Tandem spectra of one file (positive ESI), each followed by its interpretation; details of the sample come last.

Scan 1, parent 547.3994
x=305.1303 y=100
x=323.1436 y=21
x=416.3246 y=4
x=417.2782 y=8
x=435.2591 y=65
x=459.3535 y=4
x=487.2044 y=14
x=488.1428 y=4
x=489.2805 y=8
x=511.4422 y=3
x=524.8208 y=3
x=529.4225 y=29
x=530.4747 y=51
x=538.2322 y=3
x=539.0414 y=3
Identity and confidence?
Ion formula C33H55O6+; adduct and structure open. A better scan would help confirm this. Some main peaks are unassigned, so the spectrum may be mixed. RT = 83.4 min

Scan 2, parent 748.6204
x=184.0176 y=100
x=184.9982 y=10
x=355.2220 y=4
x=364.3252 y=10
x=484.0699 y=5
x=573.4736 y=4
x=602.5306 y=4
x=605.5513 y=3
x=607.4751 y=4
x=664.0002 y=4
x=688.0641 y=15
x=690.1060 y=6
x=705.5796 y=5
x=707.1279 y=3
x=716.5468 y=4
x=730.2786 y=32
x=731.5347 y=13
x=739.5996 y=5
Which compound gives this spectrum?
Best ion formula, uncertain: C42H87NO7P+. A better scan would help confirm this. RT = 82.9 min

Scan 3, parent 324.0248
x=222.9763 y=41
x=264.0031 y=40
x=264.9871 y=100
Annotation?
Mass differences fit C2H4O2 to 264.0031. Ranked ion formulas (unconfirmed): C11H12NNaO7P+, score 0.17. RT = 83.4 min

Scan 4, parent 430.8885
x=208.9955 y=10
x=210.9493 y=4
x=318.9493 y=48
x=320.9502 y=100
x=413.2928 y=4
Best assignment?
Likely inorganic or metal-containing ion. A better scan would help confirm this. Confidence 0.78. RT = 84.2 min

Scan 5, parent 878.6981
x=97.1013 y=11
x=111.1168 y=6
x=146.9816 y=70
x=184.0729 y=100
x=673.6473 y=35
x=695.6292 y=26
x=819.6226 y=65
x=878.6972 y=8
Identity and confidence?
Mass differences fit C3H9N to 819.6226. By mass alone: 111.1168 C8H15+, 97.1013 C7H13+. RT = 83.7 min

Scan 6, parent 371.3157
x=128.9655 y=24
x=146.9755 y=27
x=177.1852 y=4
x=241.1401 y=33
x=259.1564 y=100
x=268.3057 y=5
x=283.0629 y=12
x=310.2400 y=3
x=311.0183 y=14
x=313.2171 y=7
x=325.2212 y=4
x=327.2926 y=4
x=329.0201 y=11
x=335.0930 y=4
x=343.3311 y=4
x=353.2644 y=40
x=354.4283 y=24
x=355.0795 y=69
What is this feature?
Ion formula C22H43O4+; adduct and structure open. A better scan would help confirm this. Some main peaks are unassigned, so the spectrum may be mixed. RT = 83.4 min

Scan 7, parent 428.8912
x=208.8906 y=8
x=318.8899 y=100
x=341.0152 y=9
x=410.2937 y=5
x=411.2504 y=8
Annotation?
Ion formula C9H16Cl6O4P+; adduct and structure open. A better scan would help confirm this. RT = 83.2 min

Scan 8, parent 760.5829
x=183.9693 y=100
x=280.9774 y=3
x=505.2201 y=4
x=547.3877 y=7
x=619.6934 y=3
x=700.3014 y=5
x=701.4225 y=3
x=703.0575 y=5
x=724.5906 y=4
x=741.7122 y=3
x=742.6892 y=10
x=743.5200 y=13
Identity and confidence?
Best ion formula, uncertain: C42H83NO8P+. A better scan would help confirm this. Some main peaks are unassigned, so the spectrum may be mixed. RT = 83.8 min

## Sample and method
Sample origin: Homo sapiens
Instrument: LTQ Orbitrap Velos
This injection: strain: Calu-3; time: 12 h; material: cultured lung cells, lipid extract; extract: MPLEx chloroform/methanol, organic phase (lipids); treatment: mock infection; method: lipidomics LC-MS/MS, positive mode, C18 column, LTQ Orbitrap Velos
Title: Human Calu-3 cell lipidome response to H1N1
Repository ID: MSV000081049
